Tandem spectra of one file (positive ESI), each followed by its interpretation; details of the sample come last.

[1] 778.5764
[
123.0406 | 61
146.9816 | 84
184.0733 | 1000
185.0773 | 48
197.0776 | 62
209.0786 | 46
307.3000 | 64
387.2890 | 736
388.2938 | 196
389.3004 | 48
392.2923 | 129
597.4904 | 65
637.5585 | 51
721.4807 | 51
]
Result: Best ion formula, uncertain: C45H81NO7P+. Class: Glycerophospholipids. (p = 0.82). It comes off at 613 s.
Peaks:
387.2890 C25H39O3+
307.3000 C21H39O+
184.0733 C5H15NO4P+

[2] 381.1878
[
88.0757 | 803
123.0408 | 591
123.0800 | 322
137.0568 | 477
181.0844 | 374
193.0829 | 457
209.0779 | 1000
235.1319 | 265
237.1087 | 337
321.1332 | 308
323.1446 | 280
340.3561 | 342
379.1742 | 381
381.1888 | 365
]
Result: Best ion formula, uncertain: C18H30NaO7+. This spectrum alone may not be enough to confirm it. (p = 0.51). It comes off at 613 s.
Peaks:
381.1888 C18H30NaO7+ precursor
323.1446 C15H24NaO6+
237.1087 C11H18NaO4+
235.1319 C14H19O3+
193.0829 C9H14NaO3+
137.0568 C6H10NaO2+

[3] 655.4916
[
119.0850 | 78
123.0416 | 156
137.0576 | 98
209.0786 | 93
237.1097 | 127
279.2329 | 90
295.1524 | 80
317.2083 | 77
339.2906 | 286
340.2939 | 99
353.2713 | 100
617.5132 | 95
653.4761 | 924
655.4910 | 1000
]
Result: Best ion formula, uncertain: C39H68NaO6+. A better scan would help confirm this. It comes off at 618 s.

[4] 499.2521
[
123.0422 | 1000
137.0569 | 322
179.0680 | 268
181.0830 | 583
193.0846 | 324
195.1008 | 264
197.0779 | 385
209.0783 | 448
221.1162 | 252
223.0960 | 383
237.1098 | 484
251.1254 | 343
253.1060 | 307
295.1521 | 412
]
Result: Ranked ion formulas (unconfirmed): C23H40NaO10+ 0.24. It comes off at 618 s.

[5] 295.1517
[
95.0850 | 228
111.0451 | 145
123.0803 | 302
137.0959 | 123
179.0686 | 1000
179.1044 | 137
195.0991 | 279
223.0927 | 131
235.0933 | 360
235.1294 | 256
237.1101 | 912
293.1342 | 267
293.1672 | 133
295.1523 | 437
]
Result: Tentatively Puromycin aminonucleoside, CN(C)c1ncnc2c1ncn2C1OC(CO)C(N)C1O (C12H18N6O3, [M+H]+). This spectrum alone may not be enough to confirm it. (p = 0.52). It comes off at 622 s.
Chance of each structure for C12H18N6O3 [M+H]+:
0.52 Puromycin aminonucleoside, CN(C)c1ncnc2c1ncn2C1OC(CO)C(N)C1O
0.03 CN(C)c1ncnc2c1ncn2C1OC(CO)C(O)C1N
0.45 something else
Peaks:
295.1523 C12H19N6O3+ precursor
235.1294 C10H15N6O+
235.0933 C9H11N6O2+
223.0927 C8H11N6O2+
195.0991 C7H11N6O+
179.1044 C7H11N6+
179.0686 C8H9N3O2+•
95.0850 C7H11+

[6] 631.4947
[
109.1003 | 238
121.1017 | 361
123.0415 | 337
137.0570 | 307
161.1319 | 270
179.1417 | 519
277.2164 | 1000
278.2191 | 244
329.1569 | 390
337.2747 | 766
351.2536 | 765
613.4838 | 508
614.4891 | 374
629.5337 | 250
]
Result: Best ion formula, uncertain: C39H67O6+. It comes off at 623 s.
Peaks:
614.4891 C39H66O5+•
613.4838 C39H65O5+
351.2536 C21H35O4+
337.2747 C21H37O3+
277.2164 C18H29O2+
161.1319 C12H17+
121.1017 C9H13+
109.1003 C8H13+

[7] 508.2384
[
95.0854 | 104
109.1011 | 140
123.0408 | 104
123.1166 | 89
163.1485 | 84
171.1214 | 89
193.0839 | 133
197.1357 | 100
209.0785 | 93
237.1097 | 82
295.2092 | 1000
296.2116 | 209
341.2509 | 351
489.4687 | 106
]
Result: Small ions: 163.1485 C12H19+, 123.1166 C9H15+, 109.1011 C8H13+, 95.0854 C7H11+. It comes off at 625 s.

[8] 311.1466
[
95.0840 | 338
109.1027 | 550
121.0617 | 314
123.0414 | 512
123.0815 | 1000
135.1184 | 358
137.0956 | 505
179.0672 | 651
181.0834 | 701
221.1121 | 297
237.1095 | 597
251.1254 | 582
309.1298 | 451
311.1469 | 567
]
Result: Best ion formula, uncertain: C14H24NaO6+. (p = 0.80). It comes off at 627 s.
Peaks:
311.1469 C14H24NaO6+ precursor
251.1254 C12H20NaO4+
237.1095 C11H18NaO4+
181.0834 C8H14NaO3+
179.0672 C8H12NaO3+
137.0956 C9H13O+
121.0617 C6H10NaO+

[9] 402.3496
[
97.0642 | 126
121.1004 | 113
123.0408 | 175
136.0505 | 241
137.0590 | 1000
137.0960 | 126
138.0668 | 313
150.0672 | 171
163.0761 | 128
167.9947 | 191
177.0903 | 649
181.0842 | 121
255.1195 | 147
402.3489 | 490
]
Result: Small ions: 137.0960 C9H13O+, 121.1004 C9H13+. It comes off at 630 s.

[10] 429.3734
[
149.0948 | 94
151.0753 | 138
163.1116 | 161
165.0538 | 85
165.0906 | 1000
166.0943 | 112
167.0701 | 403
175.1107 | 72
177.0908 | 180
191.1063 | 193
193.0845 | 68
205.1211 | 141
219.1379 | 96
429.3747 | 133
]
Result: Best ion formula, uncertain: C29H49O2+. (p = 0.58). It comes off at 632 s.
Chance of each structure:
0.30 Cc1c(C)c2c(c(C)c1O)C=CC(C)(CCCC(C)CCCC(C)CCCC(C)C)O2 as [M+H]+
0.07 Tocopherylquinone, CC1=C(C)C(=O)C(CCC(C)(O)CCCC(C)CCCC(C)CCCC(C)C)=C(C)C1=O as [M+H-H2O]+
0.63 something else
Peaks:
429.3747 C29H49O2+ precursor
219.1379 C14H19O2+
205.1211 C13H17O2+
191.1063 C12H15O2+
177.0908 C11H13O2+
175.1107 C12H15O+
165.0906 C10H13O2+
163.1116 C11H15O+
151.0753 C9H11O2+

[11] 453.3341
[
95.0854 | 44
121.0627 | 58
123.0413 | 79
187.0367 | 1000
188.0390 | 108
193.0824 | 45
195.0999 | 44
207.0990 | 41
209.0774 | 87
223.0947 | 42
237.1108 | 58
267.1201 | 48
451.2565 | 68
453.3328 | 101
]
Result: Best ion formula, uncertain: C28H46NaO3+. This ion alone may not settle the call. (p = 0.68). It comes off at 633 s.
Peaks:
453.3328 C28H46NaO3+ precursor
207.0990 C10H16NaO3+
195.0999 C9H16NaO3+
193.0824 C9H14NaO3+
187.0367 C9H8NaO3+
121.0627 C6H10NaO+
95.0854 C7H11+

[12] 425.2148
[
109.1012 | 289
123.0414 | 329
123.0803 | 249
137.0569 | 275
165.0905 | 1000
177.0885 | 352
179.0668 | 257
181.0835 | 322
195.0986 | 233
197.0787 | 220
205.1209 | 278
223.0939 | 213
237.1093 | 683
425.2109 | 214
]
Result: Best ion formula, uncertain: C20H34NaO8+. A better scan would help confirm this. (p = 0.66). It comes off at 634 s.
Peaks:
425.2109 C20H34NaO8+ precursor
237.1093 C11H18NaO4+
223.0939 C10H16NaO4+
205.1209 C13H17O2+
197.0787 C8H14NaO4+
195.0986 C9H16NaO3+
181.0835 C8H14NaO3+
179.0668 C8H12NaO3+
177.0885 C9H14NaO2+
165.0905 C10H13O2+
137.0569 C6H10NaO2+
109.1012 C8H13+

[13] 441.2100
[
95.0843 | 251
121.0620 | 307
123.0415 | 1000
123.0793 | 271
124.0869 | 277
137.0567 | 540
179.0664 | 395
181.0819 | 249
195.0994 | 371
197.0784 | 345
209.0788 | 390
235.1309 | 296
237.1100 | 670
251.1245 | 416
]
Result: Ion C20H34NaO9+, likely [M+Na]+ of C20H34O9; structure open. (p = 0.76). It comes off at 635 s.
Peaks:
251.1245 C12H20NaO4+
237.1100 C11H18NaO4+
235.1309 C12H20NaO3+
197.0784 C8H14NaO4+
195.0994 C9H16NaO3+
137.0567 C6H10NaO2+
121.0620 C6H10NaO+

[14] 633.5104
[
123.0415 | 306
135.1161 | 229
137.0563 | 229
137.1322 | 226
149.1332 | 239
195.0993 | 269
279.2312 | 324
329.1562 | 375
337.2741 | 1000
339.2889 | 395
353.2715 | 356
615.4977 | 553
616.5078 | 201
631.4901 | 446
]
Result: Tentatively CCCCCC=CCC=CCCCCCCCC(=O)OCC(COO)OC(=O)CCCCCCCC=CCC=CCCCCC or a related isomer (C39H68O6, [M+H]+). Class: Glycerolipids. (p = 0.52). It comes off at 638 s.
Peaks:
616.5078 C39H68O5+•
615.4977 C39H67O5+
339.2889 C21H39O3+
337.2741 C21H37O3+
279.2312 C18H31O2+
137.1322 C10H17+
135.1161 C10H15+

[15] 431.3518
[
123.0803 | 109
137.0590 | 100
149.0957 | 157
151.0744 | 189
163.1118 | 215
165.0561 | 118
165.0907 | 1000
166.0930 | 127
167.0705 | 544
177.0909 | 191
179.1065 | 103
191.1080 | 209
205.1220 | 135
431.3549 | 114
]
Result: Best ion formula, uncertain: C28H47O3+. A better scan would help confirm this. (p = 0.68). It comes off at 639 s.
Chance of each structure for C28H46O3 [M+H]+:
0.07 CC1=C(C)C2=C(CCC(C)(CCCC(C)CCCC(C)CCCC(C)C)O2)C(=O)C1=O
0.04 CC(=CCC1=C(O)C(C)=C(C)C(=O)C1=O)CCCC(C)CCCC(C)CCCC(C)C
0.03 Cc1c(O)cc2c(c1C)OC(C)(CCCC(C)CCCC(C)CCCC(C)C)CC2=O
0.86 something else
Peaks:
431.3549 C28H47O3+ precursor
205.1220 C13H17O2+
179.1065 C11H15O2+
177.0909 C11H13O2+
167.0705 C9H11O3+
165.0907 C10H13O2+
163.1118 C11H15O+
151.0744 C9H11O2+
149.0957 C10H13O+
137.0590 C8H9O2+

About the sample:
Source given for the study: food metagenome
Mass spectrometer: maXis
Preparation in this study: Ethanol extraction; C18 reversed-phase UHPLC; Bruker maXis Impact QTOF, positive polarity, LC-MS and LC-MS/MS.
Study design: Untargeted metabolomics of food samples from an Amazonian community along an urbanization gradient, compared with foods from a New York setting. Foods were extracted in ethanol and profiled by LC-MS/MS; no intervention design.
Material: food
Setting: Amazon food
Extract: ethanol
Food: Sweted meat empanada
Method: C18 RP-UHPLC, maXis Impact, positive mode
Study: UrbanizationGradient Foods
Keywords: food, amazon
MassIVE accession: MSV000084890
